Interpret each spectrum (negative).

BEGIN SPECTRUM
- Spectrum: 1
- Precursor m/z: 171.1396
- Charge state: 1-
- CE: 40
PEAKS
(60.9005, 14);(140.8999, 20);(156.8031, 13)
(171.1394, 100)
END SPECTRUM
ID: The ion is C10H19O2-. The spectrum may be mixed. Eluted at 16.6 min.

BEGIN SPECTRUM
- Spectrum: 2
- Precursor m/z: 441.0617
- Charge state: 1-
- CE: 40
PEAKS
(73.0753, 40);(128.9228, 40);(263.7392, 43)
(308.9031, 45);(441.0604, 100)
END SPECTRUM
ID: Likely inorganic or metal-containing ion. Estimated probability 0.65. Eluted at 16.9 min.

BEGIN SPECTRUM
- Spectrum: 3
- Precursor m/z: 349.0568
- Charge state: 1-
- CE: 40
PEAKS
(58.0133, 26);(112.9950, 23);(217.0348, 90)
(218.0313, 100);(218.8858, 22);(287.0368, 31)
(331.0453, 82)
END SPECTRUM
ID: Losses from the precursor: H2O to 331.0453. Tentative formulas, best first: C16H18BrN2O2- (59% of fragment height); C10H14N4O8P- (59% of fragment height). Eluted at 17.0 min.

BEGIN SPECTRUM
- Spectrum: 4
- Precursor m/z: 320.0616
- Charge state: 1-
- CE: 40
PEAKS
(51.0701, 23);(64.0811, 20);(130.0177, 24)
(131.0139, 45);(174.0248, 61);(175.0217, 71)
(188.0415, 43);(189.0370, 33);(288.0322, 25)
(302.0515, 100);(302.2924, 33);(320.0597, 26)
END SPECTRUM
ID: Losses from the precursor: H2O to 302.0515. Tentative formulas, best first: C15H12ClFN3O2- (72% of fragment height). Eluted at 16.9 min.

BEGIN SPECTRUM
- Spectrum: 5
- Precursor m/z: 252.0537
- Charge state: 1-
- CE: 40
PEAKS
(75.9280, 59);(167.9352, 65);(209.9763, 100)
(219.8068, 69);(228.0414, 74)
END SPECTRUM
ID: Likely inorganic or metal-containing ion. Estimated probability 0.65. The spectrum may be mixed. Eluted at 16.9 min.

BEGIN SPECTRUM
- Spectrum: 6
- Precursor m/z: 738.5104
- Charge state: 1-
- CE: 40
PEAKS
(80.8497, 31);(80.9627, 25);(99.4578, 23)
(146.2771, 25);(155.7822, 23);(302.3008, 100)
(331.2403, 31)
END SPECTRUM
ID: The ion is C41H73NO8P-. A better scan would help confirm this. Eluted at 16.5 min.

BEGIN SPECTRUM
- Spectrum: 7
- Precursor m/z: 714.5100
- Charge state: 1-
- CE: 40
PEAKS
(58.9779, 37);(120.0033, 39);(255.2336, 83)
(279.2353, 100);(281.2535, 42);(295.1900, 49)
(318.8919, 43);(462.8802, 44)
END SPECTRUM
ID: The ion is C39H73NO8P-. Eluted at 16.5 min.

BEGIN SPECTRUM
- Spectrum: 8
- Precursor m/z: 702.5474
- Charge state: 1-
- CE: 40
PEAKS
(53.0315, 16);(61.9888, 23);(78.9592, 38) (O3P-)
(201.8042, 19);(255.2347, 100) (C16H31O2-);(274.7437, 23)
(281.2484, 48);(310.2124, 20)
END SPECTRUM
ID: Tentative composition C39H77NO7P-. Estimated probability 0.83. Eluted at 16.6 min.

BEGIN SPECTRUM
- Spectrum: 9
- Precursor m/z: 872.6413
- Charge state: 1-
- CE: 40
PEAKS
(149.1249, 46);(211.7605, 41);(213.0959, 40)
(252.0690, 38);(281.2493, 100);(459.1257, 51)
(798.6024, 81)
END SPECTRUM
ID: The ion is C48H91NO10P-. Eluted at 16.6 min.

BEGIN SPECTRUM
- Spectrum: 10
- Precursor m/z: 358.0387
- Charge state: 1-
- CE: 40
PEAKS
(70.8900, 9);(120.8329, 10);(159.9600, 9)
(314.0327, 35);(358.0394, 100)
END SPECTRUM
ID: Likely inorganic or metal-containing ion. Estimated probability 0.65. Eluted at 17.0 min.

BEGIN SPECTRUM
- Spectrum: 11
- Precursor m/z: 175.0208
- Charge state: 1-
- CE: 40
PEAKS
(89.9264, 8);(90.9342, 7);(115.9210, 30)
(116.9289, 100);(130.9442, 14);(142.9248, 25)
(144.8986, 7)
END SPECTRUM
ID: Likely inorganic or metal-containing ion. Estimated probability 0.80. The spectrum may be mixed. Eluted at 16.6 min.

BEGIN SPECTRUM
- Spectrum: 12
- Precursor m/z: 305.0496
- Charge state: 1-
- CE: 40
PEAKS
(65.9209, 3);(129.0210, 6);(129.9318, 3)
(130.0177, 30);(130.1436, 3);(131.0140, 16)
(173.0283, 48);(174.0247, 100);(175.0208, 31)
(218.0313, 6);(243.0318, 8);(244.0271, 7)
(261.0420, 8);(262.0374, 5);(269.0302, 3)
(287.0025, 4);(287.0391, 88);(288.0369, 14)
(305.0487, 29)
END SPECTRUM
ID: Losses from the precursor: H2O to 287.0391. Tentative formulas, best first: C14H11FN2O3P- (66% of fragment height). Eluted at 17.0 min.

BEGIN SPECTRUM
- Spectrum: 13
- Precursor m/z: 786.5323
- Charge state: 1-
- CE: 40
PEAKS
(56.0183, 11);(78.9595, 47) (O3P-);(102.0396, 11)
(104.1184, 13);(120.0596, 11);(222.0696, 11)
(229.1494, 11);(267.1674, 14);(281.2489, 100) (C18H33O2-)
(291.2320, 15);(302.2743, 28);(302.3139, 24)
(603.8304, 13);(627.3553, 12) (C32H54NO9P-•);(699.4896, 20)
END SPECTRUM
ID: Tentatively the lipid PS 36:2 (C42H78NO10P, [M-H]-). Estimated probability 0.55. Eluted at 16.5 min.

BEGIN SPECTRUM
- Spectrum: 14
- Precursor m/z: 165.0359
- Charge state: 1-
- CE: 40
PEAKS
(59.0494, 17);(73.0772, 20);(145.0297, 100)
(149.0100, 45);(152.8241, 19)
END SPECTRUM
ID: Losses from the precursor: HF to 145.0297. Eluted at 16.8 min.

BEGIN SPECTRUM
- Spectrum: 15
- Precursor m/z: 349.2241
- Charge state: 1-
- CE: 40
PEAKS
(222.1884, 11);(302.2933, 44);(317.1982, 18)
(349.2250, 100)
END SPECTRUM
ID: Tentative composition C17H33O7-. Eluted at 16.3 min.

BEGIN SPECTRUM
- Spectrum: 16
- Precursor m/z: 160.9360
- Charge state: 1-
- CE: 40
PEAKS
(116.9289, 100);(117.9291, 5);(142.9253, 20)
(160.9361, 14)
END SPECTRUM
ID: Likely inorganic or metal-containing ion. Estimated probability 0.80. Eluted at 16.4 min.

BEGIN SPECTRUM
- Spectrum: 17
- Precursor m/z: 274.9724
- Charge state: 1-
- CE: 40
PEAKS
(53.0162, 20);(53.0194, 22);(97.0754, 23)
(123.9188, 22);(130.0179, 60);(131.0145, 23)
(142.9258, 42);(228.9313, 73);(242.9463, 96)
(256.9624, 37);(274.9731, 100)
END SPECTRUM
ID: Likely inorganic or metal-containing ion. Estimated probability 0.80. Eluted at 16.1 min.

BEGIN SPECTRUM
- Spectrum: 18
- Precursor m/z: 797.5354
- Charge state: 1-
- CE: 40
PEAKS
(69.0980, 45);(78.9596, 64) (O3P-);(143.8993, 44)
(283.2654, 64) (C18H35O2-);(302.3026, 49);(303.2330, 76) (C20H31O2-)
(797.5336, 100) (C44H78O10P- precursor)
END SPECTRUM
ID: Ion C44H78O10P-, likely [M-H]- of C44H79O10P; structure open. Class: Glycerophospholipids. Estimated probability 0.80. Eluted at 16.6 min.

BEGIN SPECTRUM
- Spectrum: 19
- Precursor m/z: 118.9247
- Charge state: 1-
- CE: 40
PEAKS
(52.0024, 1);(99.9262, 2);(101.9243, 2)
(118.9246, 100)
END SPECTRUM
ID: Likely inorganic or metal-containing ion. A better scan would help confirm this. Estimated probability 0.78. Eluted at 16.5 min.

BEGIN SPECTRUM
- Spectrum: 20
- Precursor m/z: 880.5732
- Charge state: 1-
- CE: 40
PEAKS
(78.9593, 39) (O3P-);(129.8956, 29);(190.9652, 25)
(255.2344, 100) (C16H31O2-);(279.3132, 25);(341.2496, 30) (C23H33O2-)
(357.1467, 25)
END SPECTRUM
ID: Tentative composition C48H83NO11P-. A better scan would help confirm this. Estimated probability 0.73. Eluted at 16.5 min.

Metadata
Organism or sample type: Mus musculus
MS platform: Thermo Q Exactive HF hybrid Orbitrap
Material: anterior cingulate cortex
Genotype: Shank3b knockout
Sample metadata: sample source: Anterior Cingulate Cortex; chromatography: Reversed phase; Thermo Hypersil GOLD aQ (100 x 2.1mm,1.9um)
Data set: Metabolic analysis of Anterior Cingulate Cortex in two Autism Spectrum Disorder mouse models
